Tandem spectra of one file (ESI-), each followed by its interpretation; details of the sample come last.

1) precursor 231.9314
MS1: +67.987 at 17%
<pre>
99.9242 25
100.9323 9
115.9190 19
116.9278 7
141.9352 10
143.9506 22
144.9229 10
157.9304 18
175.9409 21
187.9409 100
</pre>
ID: Reads as inorganic or metal-containing ion. (p = 0.80). tR 1016 s. CE 21.5.

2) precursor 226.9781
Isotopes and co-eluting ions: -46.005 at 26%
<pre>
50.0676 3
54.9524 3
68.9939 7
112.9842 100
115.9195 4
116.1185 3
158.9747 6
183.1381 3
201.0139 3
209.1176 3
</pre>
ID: Reads as inorganic or metal-containing ion. This scan alone may not settle the call. (p = 0.78). tR 1016 s. CE 21.5.

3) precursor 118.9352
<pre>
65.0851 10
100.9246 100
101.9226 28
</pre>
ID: Reads as inorganic or metal-containing ion. This scan alone may not settle the call. (p = 0.78) The spectrum may be mixed. tR 1016 s. CE 21.5.

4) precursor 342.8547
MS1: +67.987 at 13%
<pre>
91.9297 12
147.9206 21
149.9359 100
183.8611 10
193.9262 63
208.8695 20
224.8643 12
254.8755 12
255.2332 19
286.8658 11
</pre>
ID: Reads as inorganic or metal-containing ion. (p = 0.80). tR 1017 s. CE 21.5.

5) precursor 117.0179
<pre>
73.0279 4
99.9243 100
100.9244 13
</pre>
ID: Reads as inorganic or metal-containing ion. This scan alone may not settle the call. (p = 0.78) The spectrum may be mixed. tR 1017 s. CE 21.5.

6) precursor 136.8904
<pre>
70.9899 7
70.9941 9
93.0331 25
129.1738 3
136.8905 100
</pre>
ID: Reads as inorganic or metal-containing ion. This scan alone may not settle the call. (p = 0.78) The spectrum may be mixed. tR 1017 s. CE 21.5.

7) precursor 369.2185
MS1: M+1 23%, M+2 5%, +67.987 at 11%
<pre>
112.9844 16
128.1047 11
135.0303 11
185.0869 13
230.2871 12
233.1657 56 [C14H21N2O-]
261.8993 11
295.1812 100 [C19H23N2O- (loss of C3H6O2)]
</pre>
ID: Best ion formula, uncertain: C22H29N2O3-. This scan alone may not settle the call. (p = 0.80). tR 1018 s. CE 21.5.

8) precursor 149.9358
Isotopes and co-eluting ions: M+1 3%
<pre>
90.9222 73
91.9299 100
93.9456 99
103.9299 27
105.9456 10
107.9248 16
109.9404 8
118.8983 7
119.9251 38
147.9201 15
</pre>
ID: Reads as inorganic or metal-containing ion. (p = 0.80). tR 1018 s. CE 21.5.

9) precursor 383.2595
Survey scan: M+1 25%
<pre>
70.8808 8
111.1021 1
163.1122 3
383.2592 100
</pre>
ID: Best ion formula, uncertain: C25H35O3-. tR 1018 s. CE 21.5.

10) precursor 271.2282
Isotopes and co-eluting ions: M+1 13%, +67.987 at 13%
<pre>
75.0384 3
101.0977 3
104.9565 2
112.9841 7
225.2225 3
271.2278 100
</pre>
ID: Best ion formula, uncertain: C16H31O3-. tR 1018 s. CE 21.5.

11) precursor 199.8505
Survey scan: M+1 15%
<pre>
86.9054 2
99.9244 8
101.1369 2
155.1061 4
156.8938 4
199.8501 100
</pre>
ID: Reads as inorganic or metal-containing ion. (p = 0.65). tR 1018 s. CE 21.5.

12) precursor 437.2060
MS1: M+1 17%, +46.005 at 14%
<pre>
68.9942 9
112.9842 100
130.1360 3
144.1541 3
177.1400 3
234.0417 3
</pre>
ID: Best ion formula, uncertain: C23H30N2NaO5-. Another ion of the same compound would help confirm this. tR 1020 s. CE 21.5.

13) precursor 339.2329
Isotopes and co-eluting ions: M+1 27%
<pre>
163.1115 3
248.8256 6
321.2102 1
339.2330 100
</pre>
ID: Composition C23H31O2-; not identified further. tR 1021 s. CE 21.5.

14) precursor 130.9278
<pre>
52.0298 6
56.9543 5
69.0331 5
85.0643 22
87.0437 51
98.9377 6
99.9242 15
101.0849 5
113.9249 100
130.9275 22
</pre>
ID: Reads as inorganic or metal-containing ion. (p = 0.80) The spectrum may be mixed. tR 1021 s. CE 21.5.

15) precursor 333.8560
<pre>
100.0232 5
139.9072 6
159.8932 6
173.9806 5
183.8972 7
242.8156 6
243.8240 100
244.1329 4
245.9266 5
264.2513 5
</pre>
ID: Reads as inorganic or metal-containing ion. This scan alone may not settle the call. (p = 0.78). tR 1022 s. CE 21.5.

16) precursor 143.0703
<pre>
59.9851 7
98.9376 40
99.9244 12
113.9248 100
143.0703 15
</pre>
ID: Reads as inorganic or metal-containing ion. (p = 0.80) The spectrum may be mixed. tR 1022 s. CE 21.5.

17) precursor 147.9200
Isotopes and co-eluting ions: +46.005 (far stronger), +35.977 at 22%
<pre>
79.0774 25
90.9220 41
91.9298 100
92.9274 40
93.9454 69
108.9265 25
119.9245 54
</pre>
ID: Reads as inorganic or metal-containing ion. (p = 0.80). tR 1023 s. CE 21.5.

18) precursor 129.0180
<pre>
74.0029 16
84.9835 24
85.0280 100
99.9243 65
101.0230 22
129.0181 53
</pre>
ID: Reads as inorganic or metal-containing ion. This scan alone may not settle the call. (p = 0.78) The spectrum may be mixed. tR 1023 s. CE 21.5.

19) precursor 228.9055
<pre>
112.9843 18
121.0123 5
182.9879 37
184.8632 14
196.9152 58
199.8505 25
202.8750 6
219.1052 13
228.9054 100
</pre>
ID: Reads as inorganic or metal-containing ion. (p = 0.80). tR 1023 s. CE 21.5.

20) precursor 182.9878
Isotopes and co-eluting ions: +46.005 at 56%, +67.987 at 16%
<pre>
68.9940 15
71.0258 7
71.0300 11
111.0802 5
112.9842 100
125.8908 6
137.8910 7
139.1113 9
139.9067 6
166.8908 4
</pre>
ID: Reads as inorganic or metal-containing ion. (p = 0.80). tR 1023 s. CE 21.5.

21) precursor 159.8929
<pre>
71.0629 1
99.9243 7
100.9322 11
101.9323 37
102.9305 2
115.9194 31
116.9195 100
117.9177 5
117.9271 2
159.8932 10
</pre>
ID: Reads as inorganic or metal-containing ion. (p = 0.80) The spectrum may be mixed. tR 1023 s. CE 21.5.

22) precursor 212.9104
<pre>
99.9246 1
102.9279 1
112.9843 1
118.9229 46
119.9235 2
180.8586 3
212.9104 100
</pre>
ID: Reads as inorganic or metal-containing ion. (p = 0.80). tR 1024 s. CE 21.5.

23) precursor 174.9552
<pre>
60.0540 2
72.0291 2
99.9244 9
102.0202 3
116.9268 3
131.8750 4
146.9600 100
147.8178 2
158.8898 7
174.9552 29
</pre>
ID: Reads as inorganic or metal-containing ion. This scan alone may not settle the call. (p = 0.78). tR 1024 s. CE 21.5.

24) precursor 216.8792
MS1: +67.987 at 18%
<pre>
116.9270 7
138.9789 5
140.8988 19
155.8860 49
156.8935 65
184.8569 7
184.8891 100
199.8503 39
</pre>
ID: Reads as inorganic or metal-containing ion. (p = 0.80). tR 1024 s. CE 21.5.

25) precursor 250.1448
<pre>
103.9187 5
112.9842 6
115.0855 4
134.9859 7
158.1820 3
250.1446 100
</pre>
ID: Reads as inorganic or metal-containing ion. This scan alone may not settle the call. (p = 0.78). tR 1025 s. CE 21.5.

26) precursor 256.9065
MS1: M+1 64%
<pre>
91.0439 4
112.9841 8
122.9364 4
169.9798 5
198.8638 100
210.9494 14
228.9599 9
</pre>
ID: Reads as inorganic or metal-containing ion. This scan alone may not settle the call. (p = 0.78). tR 1025 s. CE 21.5.

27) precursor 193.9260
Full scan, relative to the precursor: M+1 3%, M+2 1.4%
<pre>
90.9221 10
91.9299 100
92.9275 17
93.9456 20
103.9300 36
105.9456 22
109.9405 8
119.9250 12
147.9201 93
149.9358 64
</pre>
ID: Reads as inorganic or metal-containing ion. (p = 0.80). tR 1026 s. CE 21.5.

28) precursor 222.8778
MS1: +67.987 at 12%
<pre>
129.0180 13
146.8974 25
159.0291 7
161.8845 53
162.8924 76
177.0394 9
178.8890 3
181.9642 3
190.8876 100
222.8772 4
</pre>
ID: Reads as inorganic or metal-containing ion. (p = 0.80). tR 1026 s. CE 21.5.

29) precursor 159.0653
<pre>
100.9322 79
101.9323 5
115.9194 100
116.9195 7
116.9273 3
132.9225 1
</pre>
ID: Reads as inorganic or metal-containing ion. (p = 0.80) The spectrum may be mixed. tR 1026 s. CE 21.5.

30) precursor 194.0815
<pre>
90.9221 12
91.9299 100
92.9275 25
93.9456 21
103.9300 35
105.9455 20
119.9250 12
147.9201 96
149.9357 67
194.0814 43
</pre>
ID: Reads as inorganic or metal-containing ion. (p = 0.80) The spectrum may be mixed. tR 1026 s. CE 21.5.

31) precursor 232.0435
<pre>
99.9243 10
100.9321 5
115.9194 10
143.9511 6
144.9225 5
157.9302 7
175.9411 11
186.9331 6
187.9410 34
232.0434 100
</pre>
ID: Reads as inorganic or metal-containing ion. (p = 0.80) The spectrum may be mixed. tR 1026 s. CE 21.5.

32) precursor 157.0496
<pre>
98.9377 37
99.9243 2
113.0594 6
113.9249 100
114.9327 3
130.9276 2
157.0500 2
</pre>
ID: Reads as inorganic or metal-containing ion. (p = 0.80) The spectrum may be mixed. tR 1027 s. CE 21.5.

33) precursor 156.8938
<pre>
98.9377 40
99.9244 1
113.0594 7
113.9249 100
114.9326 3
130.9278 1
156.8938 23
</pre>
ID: Reads as inorganic or metal-containing ion. (p = 0.80) The spectrum may be mixed. tR 1027 s. CE 21.5.

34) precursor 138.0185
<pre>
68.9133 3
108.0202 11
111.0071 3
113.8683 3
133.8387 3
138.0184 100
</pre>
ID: Reads as inorganic or metal-containing ion. This scan alone may not settle the call. (p = 0.78). tR 1027 s. CE 21.5.

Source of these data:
Sample origin: Solanum lycopersicum
Instrument: Thermo Q Exactive Plus Orbitrap
Sample metadata: extract: isopropanol/chloroform/methanol lipid extraction; method: C30 reversed phase, negative mode; material: roots; strain: Moneymaker; treatment: hypoxia (48 h waterlogging); chromatography: Reversed phase; Thermo Accucore C30 (150 x 2.1mm,2.6um)
Project: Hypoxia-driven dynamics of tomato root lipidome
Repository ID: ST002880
